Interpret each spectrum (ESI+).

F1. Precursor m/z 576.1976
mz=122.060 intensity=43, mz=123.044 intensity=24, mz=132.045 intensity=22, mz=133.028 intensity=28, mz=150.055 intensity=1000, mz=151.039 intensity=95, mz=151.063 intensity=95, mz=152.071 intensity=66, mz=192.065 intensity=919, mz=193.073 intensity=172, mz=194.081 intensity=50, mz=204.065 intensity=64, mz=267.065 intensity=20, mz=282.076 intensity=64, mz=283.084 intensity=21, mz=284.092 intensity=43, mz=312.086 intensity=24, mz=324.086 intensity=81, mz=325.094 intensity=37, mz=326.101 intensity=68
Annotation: Tentatively CC(=O)NC=Cc1ccc2c(c1)OC(c1ccc3c(c1)OC(c1ccc(O)c(O)c1)C(NC(C)=O)O3)C(NC(C)=O)O2 or a related isomer (C30H29N3O9, [M+H]+). Likely class: Benzodioxanes. RT = 3.2 min.
Candidates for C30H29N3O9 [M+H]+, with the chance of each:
  CC(=O)NC=Cc1ccc2c(c1)OC(c1ccc3c(c1)OC(c1ccc(O)c(O)c1)C(NC(C)=O)O3)C(NC(C)=O)O2: 28%
  CC(=O)NC=Cc1ccc2c(c1)OC(NC(C)=O)C(c1ccc3c(c1)OC(NC(C)=O)C(c1ccc(O)c(O)c1)O3)O2 (in silico): 3%
  other: 69%

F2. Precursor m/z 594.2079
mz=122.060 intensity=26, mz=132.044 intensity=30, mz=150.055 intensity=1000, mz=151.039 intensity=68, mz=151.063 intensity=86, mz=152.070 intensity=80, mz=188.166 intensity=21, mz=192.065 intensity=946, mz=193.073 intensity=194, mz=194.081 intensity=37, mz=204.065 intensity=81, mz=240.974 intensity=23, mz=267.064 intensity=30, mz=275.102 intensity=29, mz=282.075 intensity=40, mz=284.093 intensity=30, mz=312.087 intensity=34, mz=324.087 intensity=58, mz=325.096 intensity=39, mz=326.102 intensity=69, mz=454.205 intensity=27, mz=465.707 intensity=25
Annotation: Tentative composition C30H32N3O10+. This ion alone may not settle the call. RT = 3.2 min

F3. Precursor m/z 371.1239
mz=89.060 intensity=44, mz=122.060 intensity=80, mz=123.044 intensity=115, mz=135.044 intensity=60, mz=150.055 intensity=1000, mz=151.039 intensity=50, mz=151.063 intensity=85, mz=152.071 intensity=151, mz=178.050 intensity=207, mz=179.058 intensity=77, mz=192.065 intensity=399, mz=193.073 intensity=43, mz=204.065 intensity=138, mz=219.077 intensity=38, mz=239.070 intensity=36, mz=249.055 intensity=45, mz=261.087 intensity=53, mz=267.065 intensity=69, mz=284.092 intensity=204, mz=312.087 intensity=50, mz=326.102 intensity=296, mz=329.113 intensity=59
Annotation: Mass differences fit CH3NO to 326.102. Tentative composition C19H19N2O6+. RT = 3.2 min

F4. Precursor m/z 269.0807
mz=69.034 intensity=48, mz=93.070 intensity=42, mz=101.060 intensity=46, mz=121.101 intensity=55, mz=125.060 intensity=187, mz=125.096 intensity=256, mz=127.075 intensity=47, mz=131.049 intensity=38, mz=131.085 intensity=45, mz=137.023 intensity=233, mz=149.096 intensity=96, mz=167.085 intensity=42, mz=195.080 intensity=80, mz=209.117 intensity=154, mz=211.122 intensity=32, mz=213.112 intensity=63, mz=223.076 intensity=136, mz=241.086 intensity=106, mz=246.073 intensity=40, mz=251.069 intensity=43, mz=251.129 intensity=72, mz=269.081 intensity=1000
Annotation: Mass differences fit CO to 241.086, CH2O2 to 223.076, C2H2O3 to 195.080. The ion is C16H13O4+. RT = 3.2 min

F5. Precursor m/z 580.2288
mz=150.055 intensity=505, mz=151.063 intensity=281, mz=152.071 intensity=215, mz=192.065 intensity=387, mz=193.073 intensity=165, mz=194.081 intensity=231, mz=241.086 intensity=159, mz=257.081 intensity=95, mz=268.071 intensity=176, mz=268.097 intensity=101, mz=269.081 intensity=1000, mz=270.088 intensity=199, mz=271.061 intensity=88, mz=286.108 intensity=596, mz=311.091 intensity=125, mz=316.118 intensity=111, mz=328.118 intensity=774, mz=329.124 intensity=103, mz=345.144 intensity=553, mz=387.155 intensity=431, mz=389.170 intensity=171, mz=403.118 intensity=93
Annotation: Tentative composition C30H34N3O9+. RT = 3.5 min

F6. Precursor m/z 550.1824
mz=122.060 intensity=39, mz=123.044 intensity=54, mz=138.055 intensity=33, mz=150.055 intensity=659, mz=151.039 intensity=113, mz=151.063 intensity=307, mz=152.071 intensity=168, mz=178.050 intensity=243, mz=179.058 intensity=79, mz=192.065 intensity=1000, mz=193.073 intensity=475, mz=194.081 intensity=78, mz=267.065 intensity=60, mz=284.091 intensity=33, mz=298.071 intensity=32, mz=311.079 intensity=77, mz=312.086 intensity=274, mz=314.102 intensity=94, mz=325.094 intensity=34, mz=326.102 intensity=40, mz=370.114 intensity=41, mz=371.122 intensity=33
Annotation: By mass alone: 152.071 C8H10NO2+, 123.044 C7H7O2+. No confident formula. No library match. RT = 3.5 min

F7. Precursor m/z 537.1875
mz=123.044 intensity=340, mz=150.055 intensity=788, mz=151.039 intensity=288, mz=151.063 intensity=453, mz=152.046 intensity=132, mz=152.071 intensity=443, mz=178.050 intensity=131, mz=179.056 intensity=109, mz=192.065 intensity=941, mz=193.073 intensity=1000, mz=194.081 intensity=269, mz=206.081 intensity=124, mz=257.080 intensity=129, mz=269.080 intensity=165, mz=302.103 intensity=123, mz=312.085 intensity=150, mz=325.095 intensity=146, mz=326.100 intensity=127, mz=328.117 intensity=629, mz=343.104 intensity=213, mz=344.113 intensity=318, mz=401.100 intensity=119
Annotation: By mass alone: 152.071 C8H10NO2+, 123.044 C7H7O2+. Ranked ion formulas (unconfirmed): C29H33N2O4S2+ 0.08. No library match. RT = 3.6 min

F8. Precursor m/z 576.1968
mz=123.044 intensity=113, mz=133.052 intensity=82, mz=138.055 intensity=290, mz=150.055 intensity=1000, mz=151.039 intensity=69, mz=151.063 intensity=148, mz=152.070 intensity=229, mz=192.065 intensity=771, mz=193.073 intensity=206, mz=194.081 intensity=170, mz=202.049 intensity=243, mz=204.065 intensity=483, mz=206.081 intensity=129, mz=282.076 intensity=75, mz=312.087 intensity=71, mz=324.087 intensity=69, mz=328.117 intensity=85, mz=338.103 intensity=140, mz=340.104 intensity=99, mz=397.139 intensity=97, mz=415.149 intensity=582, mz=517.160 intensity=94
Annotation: Tentatively CC(=O)NC=Cc1ccc2c(c1)OC(c1ccc3c(c1)OC(c1ccc(O)c(O)c1)C(NC(C)=O)O3)C(NC(C)=O)O2 or a related isomer (C30H29N3O9, [M+H]+). Likely class: Benzodioxanes. RT = 3.6 min.
Candidates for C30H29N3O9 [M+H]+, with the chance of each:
  CC(=O)NC=Cc1ccc2c(c1)OC(c1ccc3c(c1)OC(c1ccc(O)c(O)c1)C(NC(C)=O)O3)C(NC(C)=O)O2: 35%
  CC(=O)NC=Cc1ccc2c(c1)OC(NC(C)=O)C(c1ccc3c(c1)OC(NC(C)=O)C(c1ccc(O)c(O)c1)O3)O2 (in silico): 3%
  other: 62%

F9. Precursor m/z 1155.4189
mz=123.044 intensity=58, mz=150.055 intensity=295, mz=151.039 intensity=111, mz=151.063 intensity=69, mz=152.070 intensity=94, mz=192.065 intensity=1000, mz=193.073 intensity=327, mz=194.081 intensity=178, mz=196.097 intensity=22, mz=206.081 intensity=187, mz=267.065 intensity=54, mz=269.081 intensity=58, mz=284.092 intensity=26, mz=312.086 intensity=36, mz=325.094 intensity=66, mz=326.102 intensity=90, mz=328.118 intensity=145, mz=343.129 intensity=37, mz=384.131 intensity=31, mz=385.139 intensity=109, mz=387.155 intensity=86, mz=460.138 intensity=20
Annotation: Tentative composition C60H63N6O18+. This ion alone may not settle the call. RT = 3.6 min

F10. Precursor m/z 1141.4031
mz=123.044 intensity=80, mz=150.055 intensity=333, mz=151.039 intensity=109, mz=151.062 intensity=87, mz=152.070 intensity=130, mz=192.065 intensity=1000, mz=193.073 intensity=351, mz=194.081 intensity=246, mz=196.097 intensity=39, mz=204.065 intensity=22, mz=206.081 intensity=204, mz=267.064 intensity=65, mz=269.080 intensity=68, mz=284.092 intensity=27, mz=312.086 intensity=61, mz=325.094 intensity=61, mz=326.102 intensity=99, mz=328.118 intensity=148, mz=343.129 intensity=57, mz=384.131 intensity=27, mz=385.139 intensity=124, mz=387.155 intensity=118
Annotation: By mass alone: 152.070 C8H10NO2+, 123.044 C7H7O2+. No confident formula. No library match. RT = 3.6 min

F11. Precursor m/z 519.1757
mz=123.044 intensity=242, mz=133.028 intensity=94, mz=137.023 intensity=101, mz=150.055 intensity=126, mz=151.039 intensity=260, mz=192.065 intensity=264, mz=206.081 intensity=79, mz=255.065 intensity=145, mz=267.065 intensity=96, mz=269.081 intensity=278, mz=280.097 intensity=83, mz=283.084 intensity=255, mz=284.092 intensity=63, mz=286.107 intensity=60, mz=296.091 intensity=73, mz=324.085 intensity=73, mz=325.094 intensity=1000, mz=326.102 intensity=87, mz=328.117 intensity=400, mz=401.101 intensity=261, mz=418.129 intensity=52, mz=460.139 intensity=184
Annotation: By mass alone: 123.044 C7H7O2+. Ranked ion formulas (unconfirmed): C28H27N2O8+ 0.40. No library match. RT = 3.7 min

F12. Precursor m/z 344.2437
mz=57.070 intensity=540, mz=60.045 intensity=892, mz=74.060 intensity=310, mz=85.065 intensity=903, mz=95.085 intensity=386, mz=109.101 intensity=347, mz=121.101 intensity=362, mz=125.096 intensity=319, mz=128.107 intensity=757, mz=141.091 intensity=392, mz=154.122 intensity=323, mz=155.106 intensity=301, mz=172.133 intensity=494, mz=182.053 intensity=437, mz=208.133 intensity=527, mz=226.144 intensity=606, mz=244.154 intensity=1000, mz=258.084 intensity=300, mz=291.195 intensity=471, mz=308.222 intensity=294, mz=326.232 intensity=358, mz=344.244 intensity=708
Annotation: Mass differences fit H2O to 326.232, 2 H2O to 308.222. Fragments: 244.154 C12H22NO4+, 85.065 C5H9O+, 60.045 C2H6NO+. Tentative composition C18H34NO5+. RT = 3.7 min

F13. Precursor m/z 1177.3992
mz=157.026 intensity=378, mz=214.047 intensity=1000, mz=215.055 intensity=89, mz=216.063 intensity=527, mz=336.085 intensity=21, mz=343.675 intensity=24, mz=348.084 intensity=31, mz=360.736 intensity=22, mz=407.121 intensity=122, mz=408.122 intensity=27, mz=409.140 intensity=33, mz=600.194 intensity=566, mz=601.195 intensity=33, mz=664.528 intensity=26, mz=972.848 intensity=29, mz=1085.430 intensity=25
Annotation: Tentative composition C60H62N6NaO18+. This ion alone may not settle the call. RT = 3.7 min

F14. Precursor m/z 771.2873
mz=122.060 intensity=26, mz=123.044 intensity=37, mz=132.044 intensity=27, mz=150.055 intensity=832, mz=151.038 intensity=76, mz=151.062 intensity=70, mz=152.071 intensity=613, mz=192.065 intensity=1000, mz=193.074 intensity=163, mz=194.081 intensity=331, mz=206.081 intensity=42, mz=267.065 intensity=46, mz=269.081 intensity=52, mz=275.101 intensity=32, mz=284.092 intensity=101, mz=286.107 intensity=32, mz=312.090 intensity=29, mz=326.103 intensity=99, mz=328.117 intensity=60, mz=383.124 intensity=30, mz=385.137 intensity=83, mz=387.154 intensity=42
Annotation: By mass alone: 152.071 C8H10NO2+, 151.038 C8H7O3+. No confident formula. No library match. RT = 3.7 min

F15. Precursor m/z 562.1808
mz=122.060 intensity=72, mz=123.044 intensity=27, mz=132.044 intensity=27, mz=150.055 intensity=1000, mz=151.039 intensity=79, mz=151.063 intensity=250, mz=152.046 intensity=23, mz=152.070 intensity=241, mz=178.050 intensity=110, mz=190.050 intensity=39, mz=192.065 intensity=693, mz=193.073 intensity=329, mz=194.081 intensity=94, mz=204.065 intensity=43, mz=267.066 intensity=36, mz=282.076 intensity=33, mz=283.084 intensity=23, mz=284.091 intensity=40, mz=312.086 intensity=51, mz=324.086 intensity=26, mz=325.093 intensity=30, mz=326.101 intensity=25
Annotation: By mass alone: 152.070 C8H10NO2+, 122.060 C7H8NO+. No confident formula. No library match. RT = 3.7 min

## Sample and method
Source given for the study: environmental samples
Instrument: Q Exactive
Preparation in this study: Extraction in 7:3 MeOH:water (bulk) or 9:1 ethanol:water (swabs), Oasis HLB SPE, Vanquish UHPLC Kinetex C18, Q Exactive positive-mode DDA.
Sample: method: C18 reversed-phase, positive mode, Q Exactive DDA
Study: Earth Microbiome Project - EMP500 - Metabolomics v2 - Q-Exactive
Keywords: Earth Microbiome Project, Sequencing, Soil, Sediment, Animal, Water
MassIVE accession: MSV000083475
